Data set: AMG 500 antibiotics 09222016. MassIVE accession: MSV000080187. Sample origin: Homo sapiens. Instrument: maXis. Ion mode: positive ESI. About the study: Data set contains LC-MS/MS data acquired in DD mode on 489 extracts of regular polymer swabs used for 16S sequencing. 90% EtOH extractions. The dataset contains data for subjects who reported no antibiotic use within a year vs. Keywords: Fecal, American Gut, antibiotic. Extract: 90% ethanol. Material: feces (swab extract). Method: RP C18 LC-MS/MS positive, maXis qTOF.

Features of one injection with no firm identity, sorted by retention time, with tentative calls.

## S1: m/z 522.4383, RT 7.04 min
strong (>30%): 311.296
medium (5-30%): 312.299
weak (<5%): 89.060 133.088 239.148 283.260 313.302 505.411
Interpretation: The ion is C28H60NO7+. Much of the strong signal is not assigned to this ion.

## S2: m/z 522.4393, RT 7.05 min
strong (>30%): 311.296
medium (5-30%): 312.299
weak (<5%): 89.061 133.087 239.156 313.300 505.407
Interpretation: The ion is C28H60NO7+. Much of the strong signal is not assigned to this ion.

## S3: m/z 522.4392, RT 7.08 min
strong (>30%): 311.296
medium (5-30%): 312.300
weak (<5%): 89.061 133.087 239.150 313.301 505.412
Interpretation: The ion is C28H60NO7+. Much of the strong signal is not assigned to this ion.

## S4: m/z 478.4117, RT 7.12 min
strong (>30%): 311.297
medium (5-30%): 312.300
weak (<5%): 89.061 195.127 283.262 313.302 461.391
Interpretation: The ion is C26H56NO6+. Much of the strong signal is not assigned to this ion.

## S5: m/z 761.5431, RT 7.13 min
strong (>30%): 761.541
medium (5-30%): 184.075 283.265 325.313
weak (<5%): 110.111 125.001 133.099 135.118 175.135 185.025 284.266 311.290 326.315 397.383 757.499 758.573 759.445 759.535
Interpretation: By mass alone: 135.118 C10H15+. Formula: undetermined. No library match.

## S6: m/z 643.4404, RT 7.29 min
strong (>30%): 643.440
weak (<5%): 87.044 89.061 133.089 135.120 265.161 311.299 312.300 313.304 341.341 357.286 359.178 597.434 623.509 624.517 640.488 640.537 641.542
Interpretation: Best ion formula, uncertain: C33H64NaO10+. This ion alone may not settle the call.

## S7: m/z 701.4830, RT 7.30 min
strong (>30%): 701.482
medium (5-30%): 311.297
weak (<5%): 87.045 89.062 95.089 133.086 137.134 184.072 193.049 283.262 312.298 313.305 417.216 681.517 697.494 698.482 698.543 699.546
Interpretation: [M+Na]+ of C36H70O11; probably CCCCCCCCCCCCCCCCCC(=O)OCCOCCOCCOCCOCCOCCOCCOCCOC(C)=O or a near isomer.
Peak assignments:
m/z 87.045 C4H7O2+
m/z 133.086 C6H13O3+
m/z 311.297 C20H39O2+
m/z 701.482 precursor
Candidates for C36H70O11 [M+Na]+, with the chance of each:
CCCCCCCCCCCCCCCCCC(=O)OCCOCCOCCOCCOCCOCCOCCOCCOC(C)=O: 0.71
other: 0.29

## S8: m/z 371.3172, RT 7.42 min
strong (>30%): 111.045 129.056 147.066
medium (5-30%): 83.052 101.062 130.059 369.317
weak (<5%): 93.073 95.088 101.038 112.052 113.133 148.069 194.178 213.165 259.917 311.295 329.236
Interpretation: [M+H]+ of C22H42O4, probably Di(2-ethylhexyl) adipate, CCCCC(CC)COC(=O)CCCCC(=O)OCC(CC)CCCC. Likely class: Fatty Acyls.
Peak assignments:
m/z 101.062 C5H9O2+
m/z 111.045 C6H7O2+
m/z 129.056 C6H9O3+
m/z 147.066 C6H11O4+
Candidates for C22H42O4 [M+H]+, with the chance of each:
Di(2-ethylhexyl) adipate, CCCCC(CC)COC(=O)CCCCC(=O)OCC(CC)CCCC: 0.85
other: 0.15

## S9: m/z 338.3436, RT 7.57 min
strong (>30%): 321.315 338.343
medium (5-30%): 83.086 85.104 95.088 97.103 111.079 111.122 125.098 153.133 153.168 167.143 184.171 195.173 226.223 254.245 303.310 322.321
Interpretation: Best ion formula, uncertain: C22H44NO+. A better scan would help confirm this.

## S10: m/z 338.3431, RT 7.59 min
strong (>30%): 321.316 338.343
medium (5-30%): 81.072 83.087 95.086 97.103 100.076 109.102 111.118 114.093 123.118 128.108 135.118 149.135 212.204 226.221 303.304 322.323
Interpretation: A weak lead: FA 22:1 amide, C22H43NO, [M+H]+.
Peak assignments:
m/z 95.086 C7H11+
m/z 100.076 C5H10NO+
m/z 109.102 C8H13+
m/z 111.118 C8H15+
m/z 114.093 C6H12NO+
m/z 123.118 C9H15+
m/z 128.108 C7H14NO+
m/z 135.118 C10H15+
m/z 149.135 C11H17+ (loss of C11H27NO)
m/z 212.204 C13H26NO+ (loss of C9H18)
m/z 321.316 C22H41O+ (loss of NH3)
m/z 338.343 precursor

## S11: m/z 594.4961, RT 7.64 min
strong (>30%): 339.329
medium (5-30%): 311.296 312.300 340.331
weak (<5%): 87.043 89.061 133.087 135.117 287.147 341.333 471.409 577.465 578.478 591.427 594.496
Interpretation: Ion C32H68NO8+, likely [M+NH4]+ of C32H64O8; structure open.

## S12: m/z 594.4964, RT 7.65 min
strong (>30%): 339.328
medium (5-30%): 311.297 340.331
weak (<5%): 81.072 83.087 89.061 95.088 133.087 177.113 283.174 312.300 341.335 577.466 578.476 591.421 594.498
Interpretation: Ion C32H68NO8+, likely [M+NH4]+ of C32H64O8; structure open. Much of the strong signal is not assigned to this ion.

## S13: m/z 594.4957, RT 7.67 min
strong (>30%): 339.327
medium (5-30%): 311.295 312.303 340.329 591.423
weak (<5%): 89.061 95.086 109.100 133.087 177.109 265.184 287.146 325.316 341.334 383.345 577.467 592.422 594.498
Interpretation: Ion C32H68NO8+, likely [M+NH4]+ of C32H64O8; structure open. Much of the strong signal is not assigned to this ion.

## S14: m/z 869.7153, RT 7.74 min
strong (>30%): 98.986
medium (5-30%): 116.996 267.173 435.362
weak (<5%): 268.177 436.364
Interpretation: Best ion formula, uncertain: C48H103O8P2+. This ion alone may not settle the call.
Peak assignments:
m/z 98.986 H4O4P+
m/z 267.173 C12H28O4P+
m/z 435.362 C24H52O4P+

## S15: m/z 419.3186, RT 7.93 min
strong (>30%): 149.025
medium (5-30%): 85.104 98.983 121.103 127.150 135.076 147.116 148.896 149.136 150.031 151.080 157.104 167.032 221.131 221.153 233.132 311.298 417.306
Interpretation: Ion C26H43O4+, likely [M+H]+ of C26H42O4; structure open. A better scan would help confirm this.
Peak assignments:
m/z 121.103 C9H13+
m/z 127.150 C9H19+
m/z 149.025 C8H5O3+
m/z 311.298 C20H39O2+ (loss of C6H4O2)
Candidates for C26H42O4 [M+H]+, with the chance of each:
Diisononyl phthalate, CC(C)CCCCCCOC(=O)c1ccccc1C(=O)OCCCCCCC(C)C: 0.15
Octyl decyl phthalate, CCCCCCCCCCOC(=O)c1ccccc1C(=O)OCCCCCCCC: 0.05
Bis(3,5,5-trimethylhexyl) phthalate, CC(CCOC(=O)c1ccccc1C(=O)OCCC(C)CC(C)(C)C)CC(C)(C)C: 0.04
bis(3,4,4-trimethylhexyl) benzene-1,2-dicarboxylate, CCC(C)(C)C(C)CCOC(=O)c1ccccc1C(=O)OCCC(C)C(C)(C)CC: 0.03
bis(4,5,5-trimethylhexyl) benzene-1,2-dicarboxylate, CC(CCCOC(=O)c1ccccc1C(=O)OCCCC(C)C(C)(C)C)C(C)(C)C: 0.03
other: 0.70

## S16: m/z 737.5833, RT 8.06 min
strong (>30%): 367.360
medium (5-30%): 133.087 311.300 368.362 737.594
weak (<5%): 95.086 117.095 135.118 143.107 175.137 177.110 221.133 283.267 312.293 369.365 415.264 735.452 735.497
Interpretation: Best ion formula, uncertain: C40H81O11+.
Peak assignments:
m/z 283.267 C18H35O2+
m/z 367.360 C24H47O2+

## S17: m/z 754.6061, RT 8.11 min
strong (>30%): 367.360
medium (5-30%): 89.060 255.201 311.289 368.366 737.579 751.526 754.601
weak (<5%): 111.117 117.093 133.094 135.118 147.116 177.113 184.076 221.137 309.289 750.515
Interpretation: Ion C40H84NO11+, likely [M+NH4]+ of C40H80O11; structure open. A better scan would help confirm this.
Peak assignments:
m/z 111.117 C8H15+
m/z 367.360 C24H47O2+
m/z 737.579 C40H81O11+ (loss of NH3)
m/z 754.601 precursor
Candidates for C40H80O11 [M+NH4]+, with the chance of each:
CCCCCCCCCCCCCCCCCCCCCC(=O)OCCOCCOCCOCCOCCOCCOCCOCCOCCO (in silico): 0.16
other: 0.84

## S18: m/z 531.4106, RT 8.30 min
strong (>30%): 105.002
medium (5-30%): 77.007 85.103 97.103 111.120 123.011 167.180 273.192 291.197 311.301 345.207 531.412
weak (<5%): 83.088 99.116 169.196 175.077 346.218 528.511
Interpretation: [M+H]+ of C30H58O5S; probably CCCCCCCCCCCCOC(=O)CCSCCC(=O)OCCCCCCC(O)CCCCC or a near isomer. Likely class: Carboxylic acids and derivatives. A better scan would help confirm this.
Peak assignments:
m/z 105.002 C3H5O2S+
m/z 123.011 C3H7O3S+
m/z 167.180 C12H23+
m/z 169.196 C12H25+
m/z 273.192 C15H29O2S+
m/z 291.197 C18H27O3+
m/z 531.412 precursor

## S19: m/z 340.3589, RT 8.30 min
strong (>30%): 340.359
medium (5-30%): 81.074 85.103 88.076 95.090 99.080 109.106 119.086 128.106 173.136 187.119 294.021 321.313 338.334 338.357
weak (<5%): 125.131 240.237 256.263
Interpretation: Best ion formula, uncertain: C22H46NO+. A better scan would help confirm this.

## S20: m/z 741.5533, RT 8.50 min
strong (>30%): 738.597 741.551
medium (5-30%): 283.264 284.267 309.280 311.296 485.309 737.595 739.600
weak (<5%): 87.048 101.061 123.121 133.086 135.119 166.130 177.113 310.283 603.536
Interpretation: Formula: undetermined. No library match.

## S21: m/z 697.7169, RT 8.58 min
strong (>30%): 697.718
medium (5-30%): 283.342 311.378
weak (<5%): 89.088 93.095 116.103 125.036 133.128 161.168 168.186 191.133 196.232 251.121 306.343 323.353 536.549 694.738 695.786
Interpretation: Formula: undetermined. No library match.

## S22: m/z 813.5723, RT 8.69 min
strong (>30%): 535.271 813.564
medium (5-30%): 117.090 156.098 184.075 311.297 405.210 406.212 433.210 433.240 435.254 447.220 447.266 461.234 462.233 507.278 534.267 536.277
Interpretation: Best ion formula, uncertain: C53H73N4O3+.

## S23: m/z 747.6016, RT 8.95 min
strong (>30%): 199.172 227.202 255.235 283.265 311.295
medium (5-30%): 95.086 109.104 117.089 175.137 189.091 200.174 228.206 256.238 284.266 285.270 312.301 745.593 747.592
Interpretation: [M+H]+ of C42H82O10; a weak lead is CCCCCCCCCCCCCCCC(=O)OCCOCCOCCOCCOCCOCCOCCOC(=O)CCCCCCCCCCC or something close to it.
Peak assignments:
m/z 95.086 C7H11+
m/z 199.172 C12H23O2+
m/z 227.202 C14H27O2+
m/z 255.235 C16H31O2+
m/z 283.265 C18H35O2+
m/z 311.295 C20H39O2+

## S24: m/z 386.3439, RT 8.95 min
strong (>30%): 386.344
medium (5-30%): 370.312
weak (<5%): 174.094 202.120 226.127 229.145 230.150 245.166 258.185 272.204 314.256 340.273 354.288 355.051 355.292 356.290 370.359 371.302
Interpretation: Formula candidates: C26H44NO+, score 0.18. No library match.

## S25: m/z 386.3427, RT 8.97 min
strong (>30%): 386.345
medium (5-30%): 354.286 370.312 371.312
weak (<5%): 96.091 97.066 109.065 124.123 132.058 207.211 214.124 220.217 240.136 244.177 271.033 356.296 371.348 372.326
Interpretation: Best ion formula, uncertain: C26H44NO+. A better scan would help confirm this.
Peak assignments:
m/z 97.066 C6H9O+
m/z 109.065 C7H9O+
m/z 356.296 C24H38NO+ (loss of C2H6)
m/z 370.312 C25H40NO+ (loss of CH4)
m/z 386.345 precursor
